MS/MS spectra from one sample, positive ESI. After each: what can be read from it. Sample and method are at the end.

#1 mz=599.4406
117.0907 999 C6H13O2+
175.1323 990 C9H19O3+
233.1749 416 C12H25O4+
319.2245 269 C20H31O3+
291.2176 247 C15H31O5+
579.8239 153
102.0668 150
599.4472 147
422.0244 144
597.4037 144
Assignment: Tentatively PPG (10), CC(O)COC(C)COC(C)COC(C)COC(C)COC(C)COC(C)COC(C)COC(C)COC(C)CO (C30H62O11, [M+H]+). This scan alone may not settle the call. (p = 0.56). Retention time: 302 s.
Structure candidates for C30H62O11 [M+H]+, most likely first: 56% PPG (10), CC(O)COC(C)COC(C)COC(C)COC(C)COC(C)COC(C)COC(C)COC(C)COC(C)CO; 14% CC(O)COC(C)COC(C)COC(C)COC(C)COCC(C)OCC(C)OCC(C)OCC(C)OCC(C)O; 30% other

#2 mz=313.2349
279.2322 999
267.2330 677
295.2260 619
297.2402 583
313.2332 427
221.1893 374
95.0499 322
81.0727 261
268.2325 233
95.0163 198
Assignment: Ion formula probably C18H33O4+. This scan alone may not settle the call. Retention time: 339 s.

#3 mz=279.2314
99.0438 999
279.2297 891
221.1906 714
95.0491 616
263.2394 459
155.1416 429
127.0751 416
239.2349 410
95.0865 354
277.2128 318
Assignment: The ion is C18H31O2+. Retention time: 308 s.

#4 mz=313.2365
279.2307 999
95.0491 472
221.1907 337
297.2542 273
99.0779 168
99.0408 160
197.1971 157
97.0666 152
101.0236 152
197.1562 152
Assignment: The ion is C18H33O4+. Retention time: 309 s.

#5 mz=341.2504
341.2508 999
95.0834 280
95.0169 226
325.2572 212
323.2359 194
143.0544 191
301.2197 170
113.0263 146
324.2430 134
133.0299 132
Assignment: Ion formula probably C20H37O2S+. This scan alone may not settle the call. Retention time: 330 s.

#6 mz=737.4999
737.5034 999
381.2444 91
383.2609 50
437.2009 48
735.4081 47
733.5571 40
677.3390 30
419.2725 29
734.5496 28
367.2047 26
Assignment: Ion formula probably C36H74NaO13+. This ion alone may not settle the call. Retention time: 335 s.

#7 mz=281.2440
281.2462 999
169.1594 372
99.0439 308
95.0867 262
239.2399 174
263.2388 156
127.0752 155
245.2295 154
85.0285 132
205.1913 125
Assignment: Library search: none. No confident formula. Retention time: 311 s.

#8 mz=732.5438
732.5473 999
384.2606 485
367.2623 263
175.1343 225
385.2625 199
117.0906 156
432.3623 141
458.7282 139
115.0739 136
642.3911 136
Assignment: Ion formula probably C36H78NO13+. This scan alone may not settle the call. Retention time: 335 s.

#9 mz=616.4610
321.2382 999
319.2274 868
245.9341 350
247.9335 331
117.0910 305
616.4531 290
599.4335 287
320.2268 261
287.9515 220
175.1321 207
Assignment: Ion formula probably C30H66NO11+. This scan alone may not settle the call. Much of the strong signal is not assigned to this ion. Retention time: 303 s.

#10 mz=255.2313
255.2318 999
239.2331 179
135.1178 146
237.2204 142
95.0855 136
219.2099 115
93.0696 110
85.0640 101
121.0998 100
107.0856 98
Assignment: Ion formula probably C16H31O2+. Retention time: 333 s.

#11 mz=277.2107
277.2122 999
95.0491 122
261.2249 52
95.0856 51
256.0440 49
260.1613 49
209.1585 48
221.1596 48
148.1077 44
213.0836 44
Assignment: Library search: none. No confident formula. Retention time: 296 s.

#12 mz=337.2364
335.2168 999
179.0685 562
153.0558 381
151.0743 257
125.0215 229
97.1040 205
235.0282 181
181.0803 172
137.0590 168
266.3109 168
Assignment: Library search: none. No confident formula. Retention time: 331 s.

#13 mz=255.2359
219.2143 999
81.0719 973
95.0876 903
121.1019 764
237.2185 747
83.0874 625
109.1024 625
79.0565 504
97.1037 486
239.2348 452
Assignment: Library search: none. No confident formula. Precursor loses 2 H2O to 219.2143. Retention time: 310 s.

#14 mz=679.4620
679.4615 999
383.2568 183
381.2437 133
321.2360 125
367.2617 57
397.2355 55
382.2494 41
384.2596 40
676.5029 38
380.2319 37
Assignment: Ion formula probably C33H68NaO12+. This ion alone may not settle the call. Retention time: 319 s.

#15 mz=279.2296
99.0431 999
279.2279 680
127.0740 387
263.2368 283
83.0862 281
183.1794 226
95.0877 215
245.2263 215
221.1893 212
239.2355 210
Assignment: Ion formula probably C16H32NaO2+. Retention time: 332 s.

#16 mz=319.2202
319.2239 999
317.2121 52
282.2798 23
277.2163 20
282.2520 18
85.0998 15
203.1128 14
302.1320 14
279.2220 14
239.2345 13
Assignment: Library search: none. No confident formula. Retention time: 299 s.

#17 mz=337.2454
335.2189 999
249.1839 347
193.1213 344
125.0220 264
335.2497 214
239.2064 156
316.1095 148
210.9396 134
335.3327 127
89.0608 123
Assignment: Ion formula probably C17H34N2NaO3+. This ion alone may not settle the call. Retention time: 296 s.

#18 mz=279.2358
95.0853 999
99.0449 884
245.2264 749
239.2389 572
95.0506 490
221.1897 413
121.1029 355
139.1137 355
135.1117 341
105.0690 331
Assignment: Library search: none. No confident formula. Retention time: 307 s.

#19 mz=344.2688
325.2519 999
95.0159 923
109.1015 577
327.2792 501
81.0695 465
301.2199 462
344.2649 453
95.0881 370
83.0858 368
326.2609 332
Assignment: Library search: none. No confident formula. Small ions: 109.1015 C8H13+, 83.0858 C6H11+, 81.0695 C6H9+. Retention time: 325 s.

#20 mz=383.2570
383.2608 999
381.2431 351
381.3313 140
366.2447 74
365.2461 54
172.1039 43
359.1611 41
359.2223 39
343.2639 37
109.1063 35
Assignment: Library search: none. No confident formula. Precursor loses H2O to 365.2461. Retention time: 325 s.

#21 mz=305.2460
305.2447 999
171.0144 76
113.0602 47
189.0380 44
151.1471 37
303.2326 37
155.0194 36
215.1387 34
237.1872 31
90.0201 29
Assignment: Ion formula probably C20H33O2+. This scan alone may not settle the call. Retention time: 344 s.

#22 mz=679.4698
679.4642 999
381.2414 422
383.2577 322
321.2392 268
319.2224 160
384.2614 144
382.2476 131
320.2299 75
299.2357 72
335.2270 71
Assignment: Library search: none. No confident formula. Retention time: 322 s.

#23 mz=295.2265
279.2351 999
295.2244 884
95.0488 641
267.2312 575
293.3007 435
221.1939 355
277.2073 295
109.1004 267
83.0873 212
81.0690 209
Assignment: Ion formula probably C18H31O3+. Retention time: 340 s.

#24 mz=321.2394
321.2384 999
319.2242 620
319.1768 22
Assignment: The ion is C18H34NaO3+. This ion alone may not settle the call. Retention time: 326 s.

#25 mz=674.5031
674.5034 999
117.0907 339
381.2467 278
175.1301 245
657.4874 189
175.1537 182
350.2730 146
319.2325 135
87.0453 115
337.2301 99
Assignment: The ion is C33H72NO12+. This scan alone may not settle the call. Retention time: 319 s.

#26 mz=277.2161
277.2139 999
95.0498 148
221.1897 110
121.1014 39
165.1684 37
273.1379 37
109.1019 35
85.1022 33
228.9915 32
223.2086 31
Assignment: The ion is C18H29O2+. Retention time: 321 s.

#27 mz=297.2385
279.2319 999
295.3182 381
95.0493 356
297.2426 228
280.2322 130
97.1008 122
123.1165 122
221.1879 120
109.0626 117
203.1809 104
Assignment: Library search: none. No confident formula. Small ions: 97.1008 C7H13+, 95.0493 C6H7O+. Retention time: 326 s.

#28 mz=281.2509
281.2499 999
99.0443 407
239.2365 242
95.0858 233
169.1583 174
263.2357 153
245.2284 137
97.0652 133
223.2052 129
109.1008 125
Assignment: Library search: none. No confident formula. Precursor loses 2 H2O to 245.2284. Retention time: 309 s.

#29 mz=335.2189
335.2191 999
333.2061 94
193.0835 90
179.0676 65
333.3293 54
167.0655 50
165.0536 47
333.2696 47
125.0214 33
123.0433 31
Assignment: Ion formula probably C18H32NaO4+. Retention time: 338 s.

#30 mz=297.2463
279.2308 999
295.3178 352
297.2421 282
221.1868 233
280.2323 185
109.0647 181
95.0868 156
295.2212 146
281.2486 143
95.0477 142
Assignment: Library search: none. No confident formula. Retention time: 306 s.

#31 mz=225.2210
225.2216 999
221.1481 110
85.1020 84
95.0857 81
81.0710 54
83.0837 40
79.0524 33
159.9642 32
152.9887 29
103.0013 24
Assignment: Ion formula probably C15H29O+. Retention time: 343 s.

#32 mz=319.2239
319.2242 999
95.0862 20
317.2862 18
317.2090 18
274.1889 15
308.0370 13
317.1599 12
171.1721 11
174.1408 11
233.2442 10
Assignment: The ion is C18H32NaO3+. This ion alone may not settle the call. Retention time: 297 s.

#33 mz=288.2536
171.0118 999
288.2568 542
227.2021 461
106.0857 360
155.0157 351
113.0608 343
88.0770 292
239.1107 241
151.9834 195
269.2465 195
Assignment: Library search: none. No confident formula. Small ions: 106.0857 C4H12NO2+. Retention time: 315 s.

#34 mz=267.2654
83.0852 999 C6H11+
95.0858 979 C7H11+
267.2677 960 C18H35O+ (precursor)
109.1018 951 C8H13+
97.1007 754 C7H13+
249.2557 674 C18H33+ loss of H2O
81.0692 577 C6H9+
123.1182 541
250.2617 348
96.0893 293
Assignment: Ion formula probably C18H35O+. (p = 0.79). Retention time: 334 s.

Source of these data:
Mass spectrometer: maXis
Study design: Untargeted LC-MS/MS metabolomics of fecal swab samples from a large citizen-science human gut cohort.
Run details: run type: blank
Title: AmericanGut3K dataset
MassIVE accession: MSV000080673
